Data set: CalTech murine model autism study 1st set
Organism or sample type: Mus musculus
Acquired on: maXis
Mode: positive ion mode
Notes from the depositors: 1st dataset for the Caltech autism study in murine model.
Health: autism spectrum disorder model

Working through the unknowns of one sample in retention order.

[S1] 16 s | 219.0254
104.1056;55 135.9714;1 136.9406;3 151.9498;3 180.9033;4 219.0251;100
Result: Likely inorganic or metal-containing ion. A better scan would help confirm this.

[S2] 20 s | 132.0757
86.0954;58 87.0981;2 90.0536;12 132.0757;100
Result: Ion formula C4H10N3O2+; adduct and structure open.

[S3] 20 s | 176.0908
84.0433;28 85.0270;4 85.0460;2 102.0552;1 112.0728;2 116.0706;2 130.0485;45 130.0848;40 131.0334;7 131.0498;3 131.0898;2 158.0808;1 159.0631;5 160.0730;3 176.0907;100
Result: [M+H]+ of C7H13NO4, probably Poly(gamma-ethyl L-glutamate), CCOC(=O)CCC(N)C(=O)O. Class: Carboxylic acids and derivatives.
Peak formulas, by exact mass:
  84.0433 C4H6NO+ (C3H8O3 lost)
  85.0270 C4H5O2+ (C3H9NO2 lost)
  116.0706 C5H10NO2+ (C2H4O2 lost)
  130.0485 C5H8NO3+ (C2H6O lost)
  130.0848 C6H12NO2+ (CH2O2 lost)
  131.0334 C5H7O4+ (C2H7N lost)
  159.0631 C7H11O4+ (NH3 lost)
  176.0907 precursor
Chance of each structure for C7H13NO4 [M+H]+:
  Poly(gamma-ethyl L-glutamate), CCOC(=O)CCC(N)C(=O)O, p=76%
  something else, p=24%

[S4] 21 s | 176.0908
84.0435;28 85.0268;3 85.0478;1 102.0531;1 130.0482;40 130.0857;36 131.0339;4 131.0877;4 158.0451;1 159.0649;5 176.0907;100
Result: [M+H]+ of C7H13NO4, probably Poly(gamma-ethyl L-glutamate), CCOC(=O)CCC(N)C(=O)O. Class: Carboxylic acids and derivatives.
Peak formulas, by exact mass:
  84.0435 C4H6NO+ (C3H8O3 lost)
  85.0268 C4H5O2+ (C3H9NO2 lost)
  130.0482 C5H8NO3+ (C2H6O lost)
  130.0857 C6H12NO2+ (CH2O2 lost)
  131.0339 C5H7O4+ (C2H7N lost)
  159.0649 C7H11O4+ (NH3 lost)
  176.0907 precursor
Chance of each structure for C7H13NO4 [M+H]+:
  Poly(gamma-ethyl L-glutamate), CCOC(=O)CCC(N)C(=O)O, p=76%
  something else, p=24%

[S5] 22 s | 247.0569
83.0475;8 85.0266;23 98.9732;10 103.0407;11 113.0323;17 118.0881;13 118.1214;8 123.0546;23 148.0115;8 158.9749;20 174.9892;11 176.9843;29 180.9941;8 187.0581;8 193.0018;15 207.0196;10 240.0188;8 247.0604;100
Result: No formula scored well. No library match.

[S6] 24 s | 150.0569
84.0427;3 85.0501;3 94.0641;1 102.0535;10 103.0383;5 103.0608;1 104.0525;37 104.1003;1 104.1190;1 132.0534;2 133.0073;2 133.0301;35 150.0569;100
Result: [M+H]+ of C5H11NO2S, probably Methionine, CSCCC(N)C(=O)O.
Peak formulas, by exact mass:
  102.0535 C4H8NO2+ (CH4S lost)
  104.0525 C4H10NS+ (CH2O2 lost)
  133.0301 C5H9O2S+ (NH3 lost)
  150.0569 precursor
Chance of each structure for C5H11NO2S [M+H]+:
  Methionine, CSCCC(N)C(=O)O, p=89%
  something else, p=11%

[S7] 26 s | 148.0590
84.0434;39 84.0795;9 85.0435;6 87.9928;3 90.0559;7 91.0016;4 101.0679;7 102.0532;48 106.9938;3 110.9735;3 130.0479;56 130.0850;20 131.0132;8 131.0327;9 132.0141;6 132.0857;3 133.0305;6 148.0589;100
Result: Tentatively glutamic acid, NC(CCC(=O)O)C(=O)O (C5H9NO4, [M+H]+). A better scan would help confirm this.
Peak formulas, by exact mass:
  84.0434 C4H6NO+ (CH2O2 + H2O lost)
  91.0016 C2H3O4+ (C3H7N lost)
  102.0532 C4H8NO2+ (CH2O2 lost)
  130.0479 C5H8NO3+ (H2O lost)
  131.0327 C5H7O4+ (NH3 lost)
  148.0589 precursor
Chance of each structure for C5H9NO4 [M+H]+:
  glutamic acid, NC(CCC(=O)O)C(=O)O, p=69%
  something else, p=31%

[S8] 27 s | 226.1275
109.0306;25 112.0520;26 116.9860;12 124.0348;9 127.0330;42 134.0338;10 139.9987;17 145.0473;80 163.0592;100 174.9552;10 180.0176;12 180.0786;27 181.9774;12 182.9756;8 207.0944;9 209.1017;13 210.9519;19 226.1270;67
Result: Best ion formula, uncertain: C8H20NO6+. Much of the strong signal is not assigned to this ion.

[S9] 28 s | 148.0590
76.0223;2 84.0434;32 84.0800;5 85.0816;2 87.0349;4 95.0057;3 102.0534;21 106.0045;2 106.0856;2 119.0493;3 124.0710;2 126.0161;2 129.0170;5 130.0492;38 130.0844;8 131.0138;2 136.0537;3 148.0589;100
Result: [M+H]+ of C5H9NO4, probably glutamic acid, NC(CCC(=O)O)C(=O)O. A better scan would help confirm this.
Peak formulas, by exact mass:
  84.0434 C4H6NO+ (CH2O2 + H2O lost)
  102.0534 C4H8NO2+ (CH2O2 lost)
  130.0492 C5H8NO3+ (H2O lost)
  148.0589 precursor
Chance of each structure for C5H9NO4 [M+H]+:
  glutamic acid, NC(CCC(=O)O)C(=O)O, p=75%
  something else, p=25%

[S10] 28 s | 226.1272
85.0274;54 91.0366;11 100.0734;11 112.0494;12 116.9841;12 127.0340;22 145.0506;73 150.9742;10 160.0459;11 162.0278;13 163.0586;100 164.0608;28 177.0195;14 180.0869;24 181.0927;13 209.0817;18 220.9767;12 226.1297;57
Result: No formula scored well. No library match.

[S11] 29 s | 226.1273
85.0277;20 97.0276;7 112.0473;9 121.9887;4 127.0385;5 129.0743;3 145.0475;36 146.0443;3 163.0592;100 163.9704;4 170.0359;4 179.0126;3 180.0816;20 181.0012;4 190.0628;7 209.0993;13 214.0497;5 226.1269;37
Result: [M+NH4]+ of C8H16O6; a weak lead is Eleutheroside C, CCOC1OC(CO)C(O)C(O)C1O or something close to it.
Peak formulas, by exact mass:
  85.0277 C4H5O2+
  97.0276 C5H5O2+
  127.0385 C6H7O3+ (C2H13NO3 lost)
  145.0475 C6H9O4+ (C2H11NO2 lost)
  163.0592 C6H11O5+ (C2H9NO lost)
  209.0993 C8H17O6+ (NH3 lost)
  226.1269 precursor
Chance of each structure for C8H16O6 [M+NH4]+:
  Eleutheroside C, CCOC1OC(CO)C(O)C(O)C1O, p=63%
  Ethyl alpha-fructofuranoside, CCOC1(CO)OC(CO)C(O)C1O, p=6%
  something else, p=31%

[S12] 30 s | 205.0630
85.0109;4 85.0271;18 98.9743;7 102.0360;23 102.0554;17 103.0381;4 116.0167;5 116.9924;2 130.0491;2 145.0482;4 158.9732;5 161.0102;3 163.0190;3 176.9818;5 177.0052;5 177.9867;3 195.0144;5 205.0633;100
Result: Likely formula C7H12N2O3S ([M+H]+, ion C7H13N2O3S+). Class: Carboxylic acids and derivatives. A better scan would help confirm this.
Peak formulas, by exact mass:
  85.0109 C4H5S+
  85.0271 C4H5O2+
  102.0360 C4H8NS+
  102.0554 C4H8NO2+
  116.0167 C4H6NOS+ (C3H7NO2 lost)
  130.0491 C5H8NO3+ (C2H5NS lost)
  205.0633 precursor
Chance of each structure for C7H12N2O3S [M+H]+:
  2-[(2-methyl-1,3-thiazolidine-4-carbonyl)amino]acetic acid, CC1NC(C(=O)NCC(=O)O)CS1, p=27%
  something else, p=73%

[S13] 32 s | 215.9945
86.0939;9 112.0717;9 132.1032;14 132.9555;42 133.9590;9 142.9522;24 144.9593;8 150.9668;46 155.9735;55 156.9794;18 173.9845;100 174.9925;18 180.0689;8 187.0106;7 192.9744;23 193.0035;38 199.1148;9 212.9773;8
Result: Likely inorganic or metal-containing ion. A better scan would help confirm this.

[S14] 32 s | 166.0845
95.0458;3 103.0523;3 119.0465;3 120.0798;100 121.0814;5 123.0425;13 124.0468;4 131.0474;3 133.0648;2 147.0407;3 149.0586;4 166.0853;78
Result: [M+H]+ of C9H11NO2, probably Phenylalanine, NC(Cc1ccccc1)C(=O)O. Class: Carboxylic acids and derivatives.
Peak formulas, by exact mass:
  120.0798 C8H10N+ phenylalanine immonium
  123.0425 C7H7O2+ (C2H5N lost)
  149.0586 C9H9O2+ (NH3 lost)
  166.0853 precursor
Chance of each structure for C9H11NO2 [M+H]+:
  Phenylalanine, NC(Cc1ccccc1)C(=O)O, p=89%
  something else, p=11%

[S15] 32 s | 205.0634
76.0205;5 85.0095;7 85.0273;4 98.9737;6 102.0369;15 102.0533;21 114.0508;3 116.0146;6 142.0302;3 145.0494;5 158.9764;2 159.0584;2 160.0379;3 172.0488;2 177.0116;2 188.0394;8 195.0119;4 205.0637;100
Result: Likely formula C7H12N2O3S ([M+H]+, ion C7H13N2O3S+). Class: Carboxylic acids and derivatives. A better scan would help confirm this.
Peak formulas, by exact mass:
  76.0205 C2H6NS+
  85.0095 C4H5S+
  85.0273 C4H5O2+
  102.0369 C4H8NS+
  102.0533 C4H8NO2+
  116.0146 C4H6NOS+ (C3H7NO2 lost)
  142.0302 C6H8NOS+ (CH5NO2 lost)
  159.0584 C6H11N2OS+ (CH2O2 lost)
  205.0637 precursor
Chance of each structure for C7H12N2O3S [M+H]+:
  2-[(2-methyl-1,3-thiazolidine-4-carbonyl)amino]acetic acid, CC1NC(C(=O)NCC(=O)O)CS1, p=27%
  something else, p=73%
